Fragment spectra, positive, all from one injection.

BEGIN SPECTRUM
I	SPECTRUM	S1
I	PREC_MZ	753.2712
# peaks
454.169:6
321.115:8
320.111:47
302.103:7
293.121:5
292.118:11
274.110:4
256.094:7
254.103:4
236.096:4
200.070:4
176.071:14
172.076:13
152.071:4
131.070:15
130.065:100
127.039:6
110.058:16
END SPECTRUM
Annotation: Low-mass fragments fit 130.065 C9H8N+, 127.039 C6H7O3+. Often a marker: 130.065 (indole methylene); isomers are possible. Formula: undetermined. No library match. RT 3.7 min.

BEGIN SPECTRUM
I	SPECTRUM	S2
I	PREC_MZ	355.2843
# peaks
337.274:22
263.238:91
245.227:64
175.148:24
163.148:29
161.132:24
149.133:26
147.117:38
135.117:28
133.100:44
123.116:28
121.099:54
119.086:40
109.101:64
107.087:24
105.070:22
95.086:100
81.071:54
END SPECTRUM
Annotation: Ion C21H39O4+, likely [M+H]+ of C21H38O4; structure open. (p = 0.94). RT 6.8 min.
Annotated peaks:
- 95.086: C7H11+
- 105.070: C8H9+
- 109.101: C8H13+
- 119.086: C9H11+
- 123.116: C9H15+
- 133.100: C10H13+
- 135.117: C10H15+
- 147.117: C11H15+
- 149.133: C11H17+
- 161.132: C12H17+ loss of C9H22O4
- 163.148: C12H19+ loss of C9H20O4
- 175.148: C13H19+ loss of C8H20O4
- 245.227: C18H29+ loss of C3H10O4
- 263.238: C18H31O+ loss of C3H8O3
- 337.274: C21H37O3+ loss of H2O

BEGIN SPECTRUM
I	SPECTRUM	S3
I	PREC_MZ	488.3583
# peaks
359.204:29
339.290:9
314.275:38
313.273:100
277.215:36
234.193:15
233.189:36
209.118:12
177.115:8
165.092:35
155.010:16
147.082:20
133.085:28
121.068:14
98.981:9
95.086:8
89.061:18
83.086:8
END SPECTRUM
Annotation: Tentatively CC(C)(C)CC(C)(C)c1ccc(OCCOCCOCCOCCOCCOCCO)cc1 (C26H46O7, [M+NH4]+). (p = 0.51). RT 7.3 min.
Possible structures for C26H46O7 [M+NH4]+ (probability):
- CC(C)(C)CC(C)(C)c1ccc(OCCOCCOCCOCCOCCOCCO)cc1 0.51
- CCCCCCCCc1ccc(OCCOCCOCCOCCOCCOCCO)cc1 0.12
- something else 0.37
Annotated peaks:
- 83.086: C6H11+
- 95.086: C7H11+
- 165.092: C10H13O2+
- 209.118: C12H17O3+
- 233.189: C16H25O+
- 313.273: C19H37O3+ loss of C7H13NO4

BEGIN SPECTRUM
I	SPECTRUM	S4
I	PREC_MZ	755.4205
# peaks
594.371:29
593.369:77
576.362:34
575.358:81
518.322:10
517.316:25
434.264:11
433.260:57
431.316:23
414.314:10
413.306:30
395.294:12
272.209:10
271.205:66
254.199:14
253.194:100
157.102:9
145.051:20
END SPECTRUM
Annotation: Ion formula C39H63O14+; adduct and structure open. Class: Steroids and steroid derivatives. (p = 0.97). RT 4.9 min.
Annotated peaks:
- 157.102: C12H13+
- 271.205: C19H27O+
- 395.294: C27H39O2+
- 413.306: C27H41O3+
- 431.316: C27H43O4+
- 433.260: C25H37O6+
- 517.316: C30H45O7+
- 575.358: C33H51O8+ loss of C6H12O6
- 593.369: C33H53O9+ loss of C6H10O5

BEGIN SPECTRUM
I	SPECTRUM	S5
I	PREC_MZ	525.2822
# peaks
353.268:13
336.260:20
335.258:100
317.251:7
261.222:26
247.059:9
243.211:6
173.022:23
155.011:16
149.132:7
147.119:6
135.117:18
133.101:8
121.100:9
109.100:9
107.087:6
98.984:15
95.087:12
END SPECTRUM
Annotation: Low-mass fragments fit 149.132 C11H17+, 133.101 C10H13+. Formula: undetermined. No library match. RT 5.7 min.

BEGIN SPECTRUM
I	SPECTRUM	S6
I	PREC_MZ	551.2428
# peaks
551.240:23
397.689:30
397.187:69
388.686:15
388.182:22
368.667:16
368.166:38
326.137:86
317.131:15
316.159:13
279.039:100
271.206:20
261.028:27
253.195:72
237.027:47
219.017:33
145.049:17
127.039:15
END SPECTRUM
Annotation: Low-mass fragments fit 127.039 C6H7O3+. Formula: undetermined. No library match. RT 4.9 min.

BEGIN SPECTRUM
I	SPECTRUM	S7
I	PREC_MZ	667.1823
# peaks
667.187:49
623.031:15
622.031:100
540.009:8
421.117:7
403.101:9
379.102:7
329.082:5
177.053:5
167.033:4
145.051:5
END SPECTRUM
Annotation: Ion formula C28H36NaO17+; adduct and structure open. Much of the strong signal is not assigned to this ion. RT 4.3 min.

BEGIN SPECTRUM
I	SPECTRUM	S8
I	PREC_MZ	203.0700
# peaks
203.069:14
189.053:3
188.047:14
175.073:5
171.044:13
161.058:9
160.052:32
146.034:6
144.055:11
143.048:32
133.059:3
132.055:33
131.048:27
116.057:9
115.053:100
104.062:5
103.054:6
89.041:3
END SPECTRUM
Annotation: Tentative composition C12H11O3+. The call may need more than this one scan. (p = 0.66). RT 5.0 min.
Annotated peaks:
- 103.054: C8H7+ loss of C4H4O3
- 115.053: C9H7+ loss of C3H4O3
- 160.052: C10H8O2+•
- 171.044: C11H7O2+ loss of CH4O
- 188.047: C11H8O3+•
- 203.069: precursor

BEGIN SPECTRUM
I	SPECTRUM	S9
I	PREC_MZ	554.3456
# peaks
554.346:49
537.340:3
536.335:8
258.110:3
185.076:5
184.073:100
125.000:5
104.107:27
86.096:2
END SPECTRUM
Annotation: Ion C26H53NO9P+, likely [M+H]+ of C26H52NO9P; structure open. (p = 0.97). RT 5.1 min.
Possible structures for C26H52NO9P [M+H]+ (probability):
- CC(=O)OC(COCCCCCCCCCCCCCCCC(=O)O)COP(=O)([O-])OCC[N+](C)(C)C 0.09
- something else 0.91
Annotated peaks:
- 104.107: C5H14NO+
- 125.000: C2H6O4P+
- 184.073: C5H15NO4P+
- 536.335: C26H51NO8P+ loss of H2O
- 554.346: precursor

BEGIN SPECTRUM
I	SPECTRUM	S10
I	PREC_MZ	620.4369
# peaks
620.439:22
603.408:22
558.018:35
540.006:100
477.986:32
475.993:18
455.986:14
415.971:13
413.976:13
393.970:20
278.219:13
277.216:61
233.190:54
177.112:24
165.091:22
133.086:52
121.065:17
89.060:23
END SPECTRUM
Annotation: Ion formula C32H62NO10+; adduct and structure open. Class: Benzene and substituted derivatives. (p = 1.00). RT 7.3 min.
Annotated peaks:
- 89.060: C4H9O2+
- 121.065: C8H9O+
- 133.086: C6H13O3+
- 165.091: C10H13O2+
- 177.112: C8H17O4+
- 233.190: C16H25O+
- 277.216: C18H29O2+
- 603.408: C32H59O10+ loss of NH3
- 620.439: precursor

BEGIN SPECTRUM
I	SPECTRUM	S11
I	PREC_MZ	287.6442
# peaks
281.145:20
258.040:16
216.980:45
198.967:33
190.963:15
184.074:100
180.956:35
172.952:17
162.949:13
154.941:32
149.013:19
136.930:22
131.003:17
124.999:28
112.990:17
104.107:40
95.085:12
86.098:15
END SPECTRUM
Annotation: Formula: undetermined. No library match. RT 5.6 min.

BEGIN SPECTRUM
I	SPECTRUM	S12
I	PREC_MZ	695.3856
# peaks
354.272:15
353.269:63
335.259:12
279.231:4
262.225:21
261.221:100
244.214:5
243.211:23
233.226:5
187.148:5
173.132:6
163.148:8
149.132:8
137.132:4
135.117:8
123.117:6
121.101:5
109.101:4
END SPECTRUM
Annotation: Tentative composition C33H59O15+. (p = 0.55). RT 5.6 min.
Annotated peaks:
- 109.101: C8H13+
- 121.101: C9H13+
- 123.117: C9H15+
- 135.117: C10H15+
- 137.132: C10H17+
- 149.132: C11H17+
- 163.148: C12H19+
- 173.132: C13H17+
- 187.148: C14H19+
- 233.226: C17H29+
- 243.211: C18H27+
- 261.221: C18H29O+
- 335.259: C21H35O3+
- 353.269: C21H37O4+

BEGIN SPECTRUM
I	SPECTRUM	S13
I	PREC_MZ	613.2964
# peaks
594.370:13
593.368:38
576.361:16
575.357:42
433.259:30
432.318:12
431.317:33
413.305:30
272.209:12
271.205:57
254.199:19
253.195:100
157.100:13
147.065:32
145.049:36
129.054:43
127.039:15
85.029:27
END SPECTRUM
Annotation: Low-mass fragments fit 147.065 C6H11O4+, 129.054 C6H9O3+, 127.039 C6H7O3+, 85.029 C4H5O2+. Formula: undetermined. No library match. RT 4.9 min.

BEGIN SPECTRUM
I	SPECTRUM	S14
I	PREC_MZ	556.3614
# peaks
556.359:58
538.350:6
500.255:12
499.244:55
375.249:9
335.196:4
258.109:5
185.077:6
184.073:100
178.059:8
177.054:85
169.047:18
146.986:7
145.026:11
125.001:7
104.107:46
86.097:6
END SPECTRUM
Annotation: Tentatively the lipid LPC 18:0;O2 (C26H54NO9P, [M+H]+). This scan alone may not settle the call. (p = 0.73). RT 5.7 min.
Annotated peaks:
- 86.097: C5H12N+
- 104.107: C5H14NO+
- 145.026: C2H10O5P+
- 177.054: C10H9O3+
- 184.073: C5H15NO4P+
- 538.350: C26H53NO8P+ loss of H2O
- 556.359: precursor

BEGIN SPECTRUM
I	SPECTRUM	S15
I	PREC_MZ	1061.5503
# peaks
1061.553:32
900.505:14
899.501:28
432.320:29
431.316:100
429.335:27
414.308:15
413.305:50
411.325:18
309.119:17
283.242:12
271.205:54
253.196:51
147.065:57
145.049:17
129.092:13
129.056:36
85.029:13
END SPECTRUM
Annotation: Ion C52H85O22+, likely [M+H]+ of C52H84O22; structure open. (p = 0.75). RT 4.8 min.
Annotated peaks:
- 85.029: C4H5O2+
- 129.056: C6H9O3+
- 129.092: C7H13O2+
- 145.049: C6H9O4+
- 147.065: C6H11O4+
- 253.196: C19H25+
- 271.205: C19H27O+
- 283.242: C21H31+
- 309.119: C12H21O9+
- 411.325: C28H43O2+
- 413.305: C27H41O3+
- 429.335: C28H45O3+
- 431.316: C27H43O4+
- 899.501: C46H75O17+ loss of C6H10O5
- 900.505: C46H76O17+•
- 1061.553: precursor

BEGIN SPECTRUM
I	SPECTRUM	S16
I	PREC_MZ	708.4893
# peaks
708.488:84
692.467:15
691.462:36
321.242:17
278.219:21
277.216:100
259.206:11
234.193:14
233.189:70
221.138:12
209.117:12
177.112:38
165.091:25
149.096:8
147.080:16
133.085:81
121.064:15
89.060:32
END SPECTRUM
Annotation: Ion C36H70NO12+, likely [M+NH4]+ of C36H66O12; structure open. (p = 0.88). RT 7.2 min.
Possible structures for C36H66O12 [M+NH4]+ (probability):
- Octoxynol-11, CC(C)(C)CC(C)(C)c1ccc(OCCOCCOCCOCCOCCOCCOCCOCCOCCOCCOCCO)cc1 0.44
- CCCCCCCCc1ccc(OCCOCCOCCOCCOCCOCCOCCOCCOCCOCCOCCO)cc1 0.20
- something else 0.36
Annotated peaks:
- 89.060: C4H9O2+
- 121.064: C8H9O+
- 133.085: C6H13O3+
- 147.080: C10H11O+
- 149.096: C10H13O+
- 165.091: C10H13O2+
- 177.112: C8H17O4+
- 209.117: C12H17O3+
- 221.138: C10H21O5+
- 233.189: C16H25O+
- 259.206: C18H27O+
- 277.216: C18H29O2+
- 321.242: C20H33O3+
- 691.462: C36H67O12+ loss of NH3
- 708.488: precursor

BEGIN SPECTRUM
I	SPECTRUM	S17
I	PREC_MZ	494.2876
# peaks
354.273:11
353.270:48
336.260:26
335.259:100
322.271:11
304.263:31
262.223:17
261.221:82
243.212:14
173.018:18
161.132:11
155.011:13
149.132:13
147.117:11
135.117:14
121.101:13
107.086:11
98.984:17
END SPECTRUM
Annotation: Low-mass fragments fit 161.132 C12H17+, 149.132 C11H17+, 135.117 C10H15+, 121.101 C9H13+. Formula: undetermined. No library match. RT 5.6 min.

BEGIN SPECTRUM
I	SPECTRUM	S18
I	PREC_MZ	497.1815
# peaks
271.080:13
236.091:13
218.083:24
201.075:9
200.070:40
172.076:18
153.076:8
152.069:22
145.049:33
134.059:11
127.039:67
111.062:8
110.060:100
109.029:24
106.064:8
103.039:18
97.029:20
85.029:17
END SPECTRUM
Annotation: Low-mass fragments fit 153.076 C5H13O5+, 127.039 C6H7O3+, 110.060 C6H8NO+, 103.039 C4H7O3+. Formula: undetermined. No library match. RT 3.3 min.

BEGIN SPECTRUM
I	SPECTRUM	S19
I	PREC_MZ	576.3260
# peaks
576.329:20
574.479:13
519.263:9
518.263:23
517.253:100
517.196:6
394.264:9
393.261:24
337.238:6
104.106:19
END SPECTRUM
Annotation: Ion C26H52NNaO9P+, likely [M+Na]+ of C26H52NO9P; structure open. Class: Glycerophospholipids. (p = 0.93). RT 5.3 min.
Possible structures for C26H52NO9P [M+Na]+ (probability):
- CC(=O)OC(COCCCCCCCCCCCCCCCC(=O)O)COP(=O)([O-])OCC[N+](C)(C)C 0.06
- something else 0.94
Annotated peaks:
- 104.106: C5H14NO+
- 337.238: C20H33O4+
- 393.261: C21H38NaO5+ loss of C5H14NO4P
- 517.253: C23H43NaO9P+ loss of C3H9N
- 576.329: precursor

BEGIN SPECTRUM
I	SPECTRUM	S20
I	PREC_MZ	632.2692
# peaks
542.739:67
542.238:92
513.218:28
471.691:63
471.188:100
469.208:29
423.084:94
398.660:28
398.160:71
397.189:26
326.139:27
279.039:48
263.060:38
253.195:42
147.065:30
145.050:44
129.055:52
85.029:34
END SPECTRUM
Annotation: Tentative composition C32H42NO12+. Another ion of the same compound would help confirm this. (p = 0.53). RT 4.9 min.
Annotated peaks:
- 85.029: C4H5O2+
- 129.055: C6H9O3+
- 145.050: C6H9O4+
- 147.065: C6H11O4+
- 253.195: C19H25+
- 263.060: C6H15O11+
- 326.139: C19H20NO4+
- 397.189: C23H27NO5+•
- 398.160: C22H24NO6+
- 469.208: C26H31NO7+•
- 471.188: C25H29NO8+•
- 542.238: C29H36NO9+ loss of C3H6O3

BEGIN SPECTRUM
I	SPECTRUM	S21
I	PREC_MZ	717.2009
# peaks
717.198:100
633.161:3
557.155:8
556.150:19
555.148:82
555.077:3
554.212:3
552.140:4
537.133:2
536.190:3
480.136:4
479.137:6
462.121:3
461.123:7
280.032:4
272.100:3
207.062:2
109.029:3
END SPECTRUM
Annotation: Tentatively helonioside A, COc1cc(C=CC(=O)OCC2OC(CO)(OC3OC(CO)C(O)C(O)C3O)C(OC(=O)C=Cc3ccc(O)c(OC)c3)C2O)ccc1O or a related isomer (C32H38O17, [M+Na]+). (p = 0.60). RT 4.0 min.
Annotated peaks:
- 479.137: C17H28NaO14+
- 555.148: C26H28NaO12+ loss of C6H10O5
- 717.198: precursor

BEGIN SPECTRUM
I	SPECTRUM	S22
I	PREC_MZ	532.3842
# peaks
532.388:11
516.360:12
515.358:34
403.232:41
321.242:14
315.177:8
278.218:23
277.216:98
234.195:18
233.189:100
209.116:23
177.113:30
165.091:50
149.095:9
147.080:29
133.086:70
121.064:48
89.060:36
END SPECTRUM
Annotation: [M+NH4]+ of C28H50O8, probably CC(C)(C)CC(C)(C)c1ccc(OCCOCCOCCOCCOCCOCCOCCO)cc1. Class: Benzene and substituted derivatives. (p = 0.76). RT 7.3 min.
Possible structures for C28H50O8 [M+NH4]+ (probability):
- CC(C)(C)CC(C)(C)c1ccc(OCCOCCOCCOCCOCCOCCOCCO)cc1 0.76
- something else 0.24
Annotated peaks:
- 121.064: C8H9O+
- 147.080: C10H11O+
- 149.095: C10H13O+
- 165.091: C10H13O2+
- 233.189: C16H25O+ (*CCOc1ccc(C(C)(C)CC(C)(C)C)cc1)
- 277.216: C18H29O2+ (*CCOCCOc1ccc(C(C)(C)CC(C)(C)C)cc1)
- 403.232: C20H35O8+ (*c1ccc(OCCOCCOCCOCCOCCOCCOCCO)cc1)
- 515.358: C28H51O8+ loss of NH3
- 532.388: precursor

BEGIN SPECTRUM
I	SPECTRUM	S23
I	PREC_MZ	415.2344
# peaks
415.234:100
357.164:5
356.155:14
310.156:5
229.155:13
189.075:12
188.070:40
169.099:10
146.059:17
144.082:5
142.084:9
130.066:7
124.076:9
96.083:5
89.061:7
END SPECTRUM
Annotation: Low-mass fragments fit 130.066 C9H8N+, 124.076 C7H10NO+. Often a marker: 130.066 (indole methylene); isomers are possible. Formula: undetermined. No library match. RT 3.5 min.

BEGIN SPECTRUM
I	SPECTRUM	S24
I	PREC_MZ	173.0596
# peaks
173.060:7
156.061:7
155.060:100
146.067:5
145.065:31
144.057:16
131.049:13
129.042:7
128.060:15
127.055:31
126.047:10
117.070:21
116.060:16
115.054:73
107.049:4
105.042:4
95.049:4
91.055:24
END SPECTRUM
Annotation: Ion formula C11H9O2+; adduct and structure open. This scan alone may not settle the call. (p = 0.98). RT 4.8 min.
Annotated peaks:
- 91.055: C7H7+ loss of C4H2O2
- 115.054: C9H7+ loss of C2H2O2
- 117.070: C9H9+ loss of C2O2
- 127.055: C10H7+ loss of CH2O2
- 131.049: C9H7O+ loss of C2H2O
- 144.057: C10H8O+•
- 145.065: C10H9O+ loss of CO
- 173.060: precursor

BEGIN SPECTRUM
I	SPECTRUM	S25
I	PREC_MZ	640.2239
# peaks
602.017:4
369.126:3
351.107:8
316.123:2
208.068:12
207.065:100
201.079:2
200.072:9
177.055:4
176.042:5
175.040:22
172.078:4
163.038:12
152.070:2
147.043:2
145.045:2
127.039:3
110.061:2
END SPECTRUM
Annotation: Ion C29H38NO15+, likely [M+NH4]+ of C29H34O15; structure open. (p = 0.82). RT 3.8 min.
Annotated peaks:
- 163.038: C9H7O3+
- 207.065: C11H11O4+
- 351.107: C17H19O8+

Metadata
Source given for the study: food metagenome
MS platform: maXis
Study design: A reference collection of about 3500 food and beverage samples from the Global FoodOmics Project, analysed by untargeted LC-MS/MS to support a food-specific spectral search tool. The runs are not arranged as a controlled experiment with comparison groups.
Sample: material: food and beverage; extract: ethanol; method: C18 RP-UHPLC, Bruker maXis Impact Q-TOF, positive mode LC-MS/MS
Dataset: Global Foodomics dataset 3500
Tags: food
Accession: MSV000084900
